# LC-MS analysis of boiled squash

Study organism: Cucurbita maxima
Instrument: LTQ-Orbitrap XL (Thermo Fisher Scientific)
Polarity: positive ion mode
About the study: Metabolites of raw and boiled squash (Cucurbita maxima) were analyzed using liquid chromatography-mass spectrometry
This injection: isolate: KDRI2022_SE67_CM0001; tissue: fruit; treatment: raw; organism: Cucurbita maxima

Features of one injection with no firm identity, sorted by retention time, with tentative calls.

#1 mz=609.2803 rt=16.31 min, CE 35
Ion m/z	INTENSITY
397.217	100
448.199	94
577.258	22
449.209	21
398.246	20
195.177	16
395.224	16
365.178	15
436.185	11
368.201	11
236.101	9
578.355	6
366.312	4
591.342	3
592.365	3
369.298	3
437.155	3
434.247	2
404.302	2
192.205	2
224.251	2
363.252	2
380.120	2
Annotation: Tentatively Reserpine, COC(=O)C1C2CC3c4[nH]c5cc(OC)ccc5c4CCN3CC2CC(OC(=O)c2cc(OC)c(OC)c(OC)c2)C1OC (C33H40N2O9, [M+H]+).
Structure candidates for C33H40N2O9 [M+H]+, most likely first: Reserpine, COC(=O)C1C2CC3c4[nH]c5cc(OC)ccc5c4CCN3CC2CC(OC(=O)c2cc(OC)c(OC)c(OC)c2)C1OC: 0.56; Methoserpidine, COC(=O)C1C2CC3c4[nH]c5ccc(OC)cc5c4CCN3CC2CC(OC(=O)c2cc(OC)c(OC)c(OC)c2)C1OC: 0.21; COC(=O)C1=C(OC)C(OC(=O)c2cc(OC)c(OC)c(OC)c2)CC2CN3CCC4c5ccc(OC)cc5NC4C3CC12: 0.04; none of these: 0.19
Peaks: 577.258 C32H37N2O8+ (CH4O lost); 448.199 C23H30NO8+; 398.246 C28H32NO+; 368.201 C26H26NO+; 365.178 C16H29O9+

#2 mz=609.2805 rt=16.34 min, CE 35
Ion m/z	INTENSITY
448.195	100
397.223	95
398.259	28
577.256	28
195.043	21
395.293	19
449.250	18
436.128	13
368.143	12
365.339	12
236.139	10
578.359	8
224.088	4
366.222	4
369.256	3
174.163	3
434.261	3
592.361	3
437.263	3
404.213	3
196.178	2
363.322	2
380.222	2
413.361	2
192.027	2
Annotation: Tentatively Reserpine, COC(=O)C1C2CC3c4[nH]c5cc(OC)ccc5c4CCN3CC2CC(OC(=O)c2cc(OC)c(OC)c(OC)c2)C1OC (C33H40N2O9, [M+H]+).
Structure candidates for C33H40N2O9 [M+H]+, most likely first: Reserpine, COC(=O)C1C2CC3c4[nH]c5cc(OC)ccc5c4CCN3CC2CC(OC(=O)c2cc(OC)c(OC)c(OC)c2)C1OC: 0.56; Methoserpidine, COC(=O)C1C2CC3c4[nH]c5ccc(OC)cc5c4CCN3CC2CC(OC(=O)c2cc(OC)c(OC)c(OC)c2)C1OC: 0.29; none of these: 0.15
Peaks: 577.256 C32H37N2O8+ (CH4O lost); 397.223 C21H33O7+; 195.043 C13H7O2+

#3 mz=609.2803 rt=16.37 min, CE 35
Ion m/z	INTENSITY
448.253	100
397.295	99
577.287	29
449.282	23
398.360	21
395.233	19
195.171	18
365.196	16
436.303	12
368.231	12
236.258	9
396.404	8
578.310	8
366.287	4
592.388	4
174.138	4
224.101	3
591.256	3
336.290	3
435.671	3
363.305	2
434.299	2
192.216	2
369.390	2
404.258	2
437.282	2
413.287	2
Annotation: Best ion formula, uncertain: C33H41N2O9+. A better scan would help confirm this.

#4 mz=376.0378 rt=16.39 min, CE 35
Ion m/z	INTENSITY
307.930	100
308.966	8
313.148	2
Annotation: Best ion formula, uncertain: C15H17Cl3N3O2+. A better scan would help confirm this. Some main peaks are unassigned, so the spectrum may be mixed.

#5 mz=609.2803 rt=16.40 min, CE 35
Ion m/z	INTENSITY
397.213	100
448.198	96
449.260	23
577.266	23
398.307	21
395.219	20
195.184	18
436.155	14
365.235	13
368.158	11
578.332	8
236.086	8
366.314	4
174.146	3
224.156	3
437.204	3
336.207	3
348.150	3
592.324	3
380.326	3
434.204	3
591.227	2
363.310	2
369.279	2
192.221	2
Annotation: Tentatively Reserpine, COC(=O)C1C2CC3c4[nH]c5cc(OC)ccc5c4CCN3CC2CC(OC(=O)c2cc(OC)c(OC)c(OC)c2)C1OC (C33H40N2O9, [M+H]+).
Structure candidates for C33H40N2O9 [M+H]+, most likely first: Reserpine, COC(=O)C1C2CC3c4[nH]c5cc(OC)ccc5c4CCN3CC2CC(OC(=O)c2cc(OC)c(OC)c(OC)c2)C1OC: 0.56; Methoserpidine, COC(=O)C1C2CC3c4[nH]c5ccc(OC)cc5c4CCN3CC2CC(OC(=O)c2cc(OC)c(OC)c(OC)c2)C1OC: 0.05; none of these: 0.39
Peaks: 449.260 C31H33N2O+; 448.198 C23H30NO8+; 195.184 C12H23N2+

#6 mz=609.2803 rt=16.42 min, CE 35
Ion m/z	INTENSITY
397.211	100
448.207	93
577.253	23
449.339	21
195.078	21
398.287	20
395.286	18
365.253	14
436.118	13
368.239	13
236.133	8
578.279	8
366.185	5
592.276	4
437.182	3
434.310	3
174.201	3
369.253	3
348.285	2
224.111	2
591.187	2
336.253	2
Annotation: Tentatively Reserpine, COC(=O)C1C2CC3c4[nH]c5cc(OC)ccc5c4CCN3CC2CC(OC(=O)c2cc(OC)c(OC)c(OC)c2)C1OC (C33H40N2O9, [M+H]+).
Structure candidates for C33H40N2O9 [M+H]+, most likely first: Reserpine, COC(=O)C1C2CC3c4[nH]c5cc(OC)ccc5c4CCN3CC2CC(OC(=O)c2cc(OC)c(OC)c(OC)c2)C1OC: 0.62; Methoserpidine, COC(=O)C1C2CC3c4[nH]c5ccc(OC)cc5c4CCN3CC2CC(OC(=O)c2cc(OC)c(OC)c(OC)c2)C1OC: 0.19; none of these: 0.19
Peaks: 577.253 C32H37N2O8+ (CH4O lost); 398.287 C29H36N+; 397.211 C23H29N2O4+; 368.239 C27H30N+; 366.185 C26H24NO+; 195.078 C9H11N2O3+

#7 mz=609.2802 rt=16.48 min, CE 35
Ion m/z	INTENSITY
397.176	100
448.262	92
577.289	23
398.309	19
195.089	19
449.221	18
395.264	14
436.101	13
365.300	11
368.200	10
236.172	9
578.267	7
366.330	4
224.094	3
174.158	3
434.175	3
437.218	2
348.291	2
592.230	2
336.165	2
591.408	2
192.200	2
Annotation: [M+H]+ of C33H40N2O9; a weak lead is Methoserpidine, COC(=O)C1C2CC3c4[nH]c5ccc(OC)cc5c4CCN3CC2CC(OC(=O)c2cc(OC)c(OC)c(OC)c2)C1OC or something close to it. A better scan would help confirm this.
Structure candidates for C33H40N2O9 [M+H]+, most likely first: Reserpine, COC(=O)C1C2CC3c4[nH]c5cc(OC)ccc5c4CCN3CC2CC(OC(=O)c2cc(OC)c(OC)c(OC)c2)C1OC: 0.30; Methoserpidine, COC(=O)C1C2CC3c4[nH]c5ccc(OC)cc5c4CCN3CC2CC(OC(=O)c2cc(OC)c(OC)c(OC)c2)C1OC: 0.15; COC(=O)C1=C(OC)C(OC(=O)c2cc(OC)c(OC)c(OC)c2)CC2CN3CCC4c5ccc(OC)cc5NC4C3CC12: 0.03; none of these: 0.52
Peaks: 448.262 C32H34NO+; 436.101 C23H18NO8+; 397.176 C22H25N2O5+; 368.200 C26H26NO+

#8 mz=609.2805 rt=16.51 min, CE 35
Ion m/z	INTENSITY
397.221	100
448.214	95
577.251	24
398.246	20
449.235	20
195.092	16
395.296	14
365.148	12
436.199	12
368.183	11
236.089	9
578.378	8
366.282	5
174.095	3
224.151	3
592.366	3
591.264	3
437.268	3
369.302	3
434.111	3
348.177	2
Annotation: Tentatively Reserpine, COC(=O)C1C2CC3c4[nH]c5cc(OC)ccc5c4CCN3CC2CC(OC(=O)c2cc(OC)c(OC)c(OC)c2)C1OC (C33H40N2O9, [M+H]+). A better scan would help confirm this.
Structure candidates for C33H40N2O9 [M+H]+, most likely first: Reserpine, COC(=O)C1C2CC3c4[nH]c5cc(OC)ccc5c4CCN3CC2CC(OC(=O)c2cc(OC)c(OC)c(OC)c2)C1OC: 0.58; Methoserpidine, COC(=O)C1C2CC3c4[nH]c5ccc(OC)cc5c4CCN3CC2CC(OC(=O)c2cc(OC)c(OC)c(OC)c2)C1OC: 0.15; none of these: 0.27
Peaks: 577.251 C32H37N2O8+ (CH4O lost); 449.235 C28H33O5+; 448.214 C27H30NO5+; 398.246 C28H32NO+; 366.282 C25H36NO+; 365.148 C21H21N2O4+; 195.092 C13H11N2+

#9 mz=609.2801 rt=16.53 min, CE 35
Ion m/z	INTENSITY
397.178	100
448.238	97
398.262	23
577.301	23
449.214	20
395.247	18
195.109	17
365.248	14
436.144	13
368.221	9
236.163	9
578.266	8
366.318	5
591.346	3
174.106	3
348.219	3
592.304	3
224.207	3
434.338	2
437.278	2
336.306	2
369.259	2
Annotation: Tentatively Reserpine, COC(=O)C1C2CC3c4[nH]c5cc(OC)ccc5c4CCN3CC2CC(OC(=O)c2cc(OC)c(OC)c(OC)c2)C1OC (C33H40N2O9, [M+H]+). A better scan would help confirm this.
Structure candidates for C33H40N2O9 [M+H]+, most likely first: Reserpine, COC(=O)C1C2CC3c4[nH]c5cc(OC)ccc5c4CCN3CC2CC(OC(=O)c2cc(OC)c(OC)c(OC)c2)C1OC: 0.56; Methoserpidine, COC(=O)C1C2CC3c4[nH]c5ccc(OC)cc5c4CCN3CC2CC(OC(=O)c2cc(OC)c(OC)c(OC)c2)C1OC: 0.22; none of these: 0.22
Peaks: 395.247 C28H31N2+; 368.221 C23H30NO3+; 365.248 C25H33O2+; 236.163 C14H22NO2+

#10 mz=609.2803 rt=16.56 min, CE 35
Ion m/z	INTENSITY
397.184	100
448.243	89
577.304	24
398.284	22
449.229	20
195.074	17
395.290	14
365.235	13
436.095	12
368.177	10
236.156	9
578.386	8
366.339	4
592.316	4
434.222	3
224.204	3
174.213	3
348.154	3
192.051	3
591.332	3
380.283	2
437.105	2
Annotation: Tentatively Reserpine, COC(=O)C1C2CC3c4[nH]c5cc(OC)ccc5c4CCN3CC2CC(OC(=O)c2cc(OC)c(OC)c(OC)c2)C1OC (C33H40N2O9, [M+H]+). A better scan would help confirm this.
Structure candidates for C33H40N2O9 [M+H]+, most likely first: Reserpine, COC(=O)C1C2CC3c4[nH]c5cc(OC)ccc5c4CCN3CC2CC(OC(=O)c2cc(OC)c(OC)c(OC)c2)C1OC: 0.56; Methoserpidine, COC(=O)C1C2CC3c4[nH]c5ccc(OC)cc5c4CCN3CC2CC(OC(=O)c2cc(OC)c(OC)c(OC)c2)C1OC: 0.22; none of these: 0.22
Peaks: 398.284 C29H36N+; 397.184 C20H29O8+

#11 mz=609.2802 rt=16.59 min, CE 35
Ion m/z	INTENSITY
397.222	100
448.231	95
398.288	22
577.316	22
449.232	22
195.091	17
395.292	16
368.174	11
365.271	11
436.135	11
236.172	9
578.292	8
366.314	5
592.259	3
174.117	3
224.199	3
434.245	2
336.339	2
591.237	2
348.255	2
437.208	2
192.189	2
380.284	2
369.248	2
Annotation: [M+H]+ of C33H40N2O9; a weak lead is Reserpine, COC(=O)C1C2CC3c4[nH]c5cc(OC)ccc5c4CCN3CC2CC(OC(=O)c2cc(OC)c(OC)c(OC)c2)C1OC or something close to it. A better scan would help confirm this.
Structure candidates for C33H40N2O9 [M+H]+, most likely first: Reserpine, COC(=O)C1C2CC3c4[nH]c5cc(OC)ccc5c4CCN3CC2CC(OC(=O)c2cc(OC)c(OC)c(OC)c2)C1OC: 0.20; Methoserpidine, COC(=O)C1C2CC3c4[nH]c5ccc(OC)cc5c4CCN3CC2CC(OC(=O)c2cc(OC)c(OC)c(OC)c2)C1OC: 0.06; none of these: 0.74
Peaks: 436.135 C24H22NO7+; 195.091 C13H11N2+

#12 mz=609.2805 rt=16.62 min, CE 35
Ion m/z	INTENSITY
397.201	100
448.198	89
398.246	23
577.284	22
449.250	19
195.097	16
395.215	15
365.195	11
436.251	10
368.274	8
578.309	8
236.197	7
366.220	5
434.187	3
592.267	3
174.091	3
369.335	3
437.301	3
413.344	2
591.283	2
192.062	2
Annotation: Tentatively Reserpine, COC(=O)C1C2CC3c4[nH]c5cc(OC)ccc5c4CCN3CC2CC(OC(=O)c2cc(OC)c(OC)c(OC)c2)C1OC (C33H40N2O9, [M+H]+).
Structure candidates for C33H40N2O9 [M+H]+, most likely first: Reserpine, COC(=O)C1C2CC3c4[nH]c5cc(OC)ccc5c4CCN3CC2CC(OC(=O)c2cc(OC)c(OC)c(OC)c2)C1OC: 0.60; Methoserpidine, COC(=O)C1C2CC3c4[nH]c5ccc(OC)cc5c4CCN3CC2CC(OC(=O)c2cc(OC)c(OC)c(OC)c2)C1OC: 0.28; none of these: 0.12
Peaks: 448.198 C23H30NO8+; 398.246 C28H32NO+; 397.201 C24H29O5+; 366.220 C27H28N+; 195.097 C6H15N2O5+

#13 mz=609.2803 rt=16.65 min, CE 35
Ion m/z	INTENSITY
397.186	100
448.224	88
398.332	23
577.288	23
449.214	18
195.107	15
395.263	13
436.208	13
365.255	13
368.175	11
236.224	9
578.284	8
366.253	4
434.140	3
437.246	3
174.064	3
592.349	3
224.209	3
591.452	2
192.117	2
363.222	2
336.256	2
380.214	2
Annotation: Tentatively Reserpine, COC(=O)C1C2CC3c4[nH]c5cc(OC)ccc5c4CCN3CC2CC(OC(=O)c2cc(OC)c(OC)c(OC)c2)C1OC (C33H40N2O9, [M+H]+). A better scan would help confirm this.
Structure candidates for C33H40N2O9 [M+H]+, most likely first: Reserpine, COC(=O)C1C2CC3c4[nH]c5cc(OC)ccc5c4CCN3CC2CC(OC(=O)c2cc(OC)c(OC)c(OC)c2)C1OC: 0.56; Methoserpidine, COC(=O)C1C2CC3c4[nH]c5ccc(OC)cc5c4CCN3CC2CC(OC(=O)c2cc(OC)c(OC)c(OC)c2)C1OC: 0.22; none of these: 0.22
Peaks: 397.186 C20H29O8+

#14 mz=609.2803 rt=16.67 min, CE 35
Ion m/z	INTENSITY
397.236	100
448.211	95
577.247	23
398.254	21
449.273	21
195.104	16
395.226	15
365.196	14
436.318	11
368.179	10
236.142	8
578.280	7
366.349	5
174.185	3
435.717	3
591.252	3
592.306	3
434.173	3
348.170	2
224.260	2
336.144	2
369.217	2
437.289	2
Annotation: Tentatively Reserpine, COC(=O)C1C2CC3c4[nH]c5cc(OC)ccc5c4CCN3CC2CC(OC(=O)c2cc(OC)c(OC)c(OC)c2)C1OC (C33H40N2O9, [M+H]+). A better scan would help confirm this.
Structure candidates for C33H40N2O9 [M+H]+, most likely first: Reserpine, COC(=O)C1C2CC3c4[nH]c5cc(OC)ccc5c4CCN3CC2CC(OC(=O)c2cc(OC)c(OC)c(OC)c2)C1OC: 0.56; Methoserpidine, COC(=O)C1C2CC3c4[nH]c5ccc(OC)cc5c4CCN3CC2CC(OC(=O)c2cc(OC)c(OC)c(OC)c2)C1OC: 0.22; none of these: 0.22
Peaks: 448.211 C27H30NO5+; 365.196 C20H29O6+; 236.142 C17H18N+

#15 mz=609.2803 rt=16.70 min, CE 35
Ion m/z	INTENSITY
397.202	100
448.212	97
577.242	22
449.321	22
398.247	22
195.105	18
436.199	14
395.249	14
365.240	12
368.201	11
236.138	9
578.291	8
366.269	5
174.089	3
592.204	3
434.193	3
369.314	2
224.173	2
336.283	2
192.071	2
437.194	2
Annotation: Tentatively Reserpine, COC(=O)C1C2CC3c4[nH]c5cc(OC)ccc5c4CCN3CC2CC(OC(=O)c2cc(OC)c(OC)c(OC)c2)C1OC (C33H40N2O9, [M+H]+). A better scan would help confirm this.
Structure candidates for C33H40N2O9 [M+H]+, most likely first: Reserpine, COC(=O)C1C2CC3c4[nH]c5cc(OC)ccc5c4CCN3CC2CC(OC(=O)c2cc(OC)c(OC)c(OC)c2)C1OC: 0.56; Methoserpidine, COC(=O)C1C2CC3c4[nH]c5ccc(OC)cc5c4CCN3CC2CC(OC(=O)c2cc(OC)c(OC)c(OC)c2)C1OC: 0.22; none of these: 0.22
Peaks: 448.212 C27H30NO5+; 398.247 C28H32NO+; 397.202 C24H29O5+; 395.249 C28H31N2+; 368.201 C26H26NO+
